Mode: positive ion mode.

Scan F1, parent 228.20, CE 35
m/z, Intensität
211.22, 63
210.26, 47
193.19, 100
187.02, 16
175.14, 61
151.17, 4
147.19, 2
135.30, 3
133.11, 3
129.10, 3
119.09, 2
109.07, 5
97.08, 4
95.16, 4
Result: Ion formula C13H26NO2+; adduct and structure open. A better scan would help confirm this. tR 35.7 min.

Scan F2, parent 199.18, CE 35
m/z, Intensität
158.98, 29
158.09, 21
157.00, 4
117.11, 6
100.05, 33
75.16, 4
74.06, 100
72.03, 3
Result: Tentative composition C11H23N2O+. The call may need more than this one scan. tR 35.7 min.

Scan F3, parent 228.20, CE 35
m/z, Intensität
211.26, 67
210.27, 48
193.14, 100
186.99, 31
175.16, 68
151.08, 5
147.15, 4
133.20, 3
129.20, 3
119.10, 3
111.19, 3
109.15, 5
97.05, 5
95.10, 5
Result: Ion formula C13H26NO2+; adduct and structure open. A better scan would help confirm this. tR 35.8 min.

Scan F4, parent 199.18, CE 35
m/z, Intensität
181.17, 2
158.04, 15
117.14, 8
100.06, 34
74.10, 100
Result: Tentative composition C11H23N2O+. The call may need more than this one scan. tR 35.8 min.

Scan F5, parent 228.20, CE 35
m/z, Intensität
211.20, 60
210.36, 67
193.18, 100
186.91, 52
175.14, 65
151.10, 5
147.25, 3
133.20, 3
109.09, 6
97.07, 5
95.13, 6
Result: Ion formula C13H26NO2+; adduct and structure open. A better scan would help confirm this. tR 35.8 min.

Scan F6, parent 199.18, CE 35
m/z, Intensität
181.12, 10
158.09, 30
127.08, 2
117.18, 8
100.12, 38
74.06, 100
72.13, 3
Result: Tentative composition C11H23N2O+. The call may need more than this one scan. tR 35.8 min.

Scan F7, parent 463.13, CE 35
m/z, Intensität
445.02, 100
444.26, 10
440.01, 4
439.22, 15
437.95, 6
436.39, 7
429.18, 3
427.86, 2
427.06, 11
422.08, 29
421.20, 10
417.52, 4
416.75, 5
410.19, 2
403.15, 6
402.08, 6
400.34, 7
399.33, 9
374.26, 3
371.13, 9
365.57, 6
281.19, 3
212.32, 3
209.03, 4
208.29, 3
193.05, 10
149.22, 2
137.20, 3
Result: Tentative composition C23H22F3N2O3S+. The call may need more than this one scan. tR 35.8 min.

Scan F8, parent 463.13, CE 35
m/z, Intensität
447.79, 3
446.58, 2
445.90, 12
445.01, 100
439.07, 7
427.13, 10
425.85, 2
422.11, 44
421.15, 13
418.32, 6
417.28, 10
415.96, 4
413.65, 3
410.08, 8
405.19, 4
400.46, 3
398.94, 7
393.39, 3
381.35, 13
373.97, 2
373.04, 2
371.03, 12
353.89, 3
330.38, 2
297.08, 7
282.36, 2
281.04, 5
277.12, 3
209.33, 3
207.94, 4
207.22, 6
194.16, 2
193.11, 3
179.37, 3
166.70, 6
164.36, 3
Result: Tentative composition C23H22F3N2O3S+. The call may need more than this one scan. tR 36.2 min.

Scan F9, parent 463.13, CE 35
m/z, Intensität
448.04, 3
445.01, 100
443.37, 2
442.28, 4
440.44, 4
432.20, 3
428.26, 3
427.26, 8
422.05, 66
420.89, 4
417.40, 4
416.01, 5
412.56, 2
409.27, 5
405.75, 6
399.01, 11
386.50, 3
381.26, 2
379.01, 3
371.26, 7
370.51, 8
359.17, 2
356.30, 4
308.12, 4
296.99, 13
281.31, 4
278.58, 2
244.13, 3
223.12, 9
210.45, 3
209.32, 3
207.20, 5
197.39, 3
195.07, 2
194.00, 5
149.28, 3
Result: Tentative composition C23H22F3N2O3S+. The call may need more than this one scan. tR 36.6 min.

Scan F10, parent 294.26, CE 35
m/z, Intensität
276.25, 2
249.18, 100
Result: Tentative composition C15H36NO4+. The call may need more than this one scan. tR 36.7 min.

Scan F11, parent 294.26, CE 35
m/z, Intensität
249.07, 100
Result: Tentative composition C15H36NO4+. The call may need more than this one scan. tR 36.8 min.

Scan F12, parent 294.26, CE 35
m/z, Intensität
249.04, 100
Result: Tentative composition C15H36NO4+. The call may need more than this one scan. tR 36.9 min.

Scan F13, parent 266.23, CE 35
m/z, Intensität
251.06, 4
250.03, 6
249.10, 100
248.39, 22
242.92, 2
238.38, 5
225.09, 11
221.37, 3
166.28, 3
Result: Tentative composition C13H32NO4+. The call may need more than this one scan. tR 36.9 min.

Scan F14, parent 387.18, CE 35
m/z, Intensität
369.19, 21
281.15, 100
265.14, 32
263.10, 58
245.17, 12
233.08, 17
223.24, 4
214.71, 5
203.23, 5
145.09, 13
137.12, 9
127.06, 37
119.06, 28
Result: Tentative composition C22H27O6+. The call may need more than this one scan. tR 36.9 min.

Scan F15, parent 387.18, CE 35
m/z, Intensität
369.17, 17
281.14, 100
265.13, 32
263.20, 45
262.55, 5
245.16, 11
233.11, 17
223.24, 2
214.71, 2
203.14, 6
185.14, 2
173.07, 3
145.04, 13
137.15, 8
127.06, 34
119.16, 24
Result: Tentative composition C22H27O6+. The call may need more than this one scan. (p = 0.70). tR 37.0 min.
Structure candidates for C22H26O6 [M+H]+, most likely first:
Cc1ccc(C2OC3COC(c4ccc(C)cc4)OC3C(C(O)CO)O2)cc1 (7%)
Cc1ccc(COC2OC3COC(c4ccc(C)cc4)OC3C(O)C2O)cc1 (3%)
none of these (90%)

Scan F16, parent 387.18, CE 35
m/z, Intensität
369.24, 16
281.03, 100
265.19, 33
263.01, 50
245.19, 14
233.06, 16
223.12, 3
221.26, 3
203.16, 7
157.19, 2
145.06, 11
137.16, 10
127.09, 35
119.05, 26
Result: Tentative composition C22H27O6+. The call may need more than this one scan. tR 37.0 min.

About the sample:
Listed for the study as a whole: Physcomitrium patens, blank sample
Acquired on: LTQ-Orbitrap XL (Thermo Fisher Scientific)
Sample: tissue: gametophore; strain: Gransden; organism: Physcomitrium patens; treatment: 15N treatment
Data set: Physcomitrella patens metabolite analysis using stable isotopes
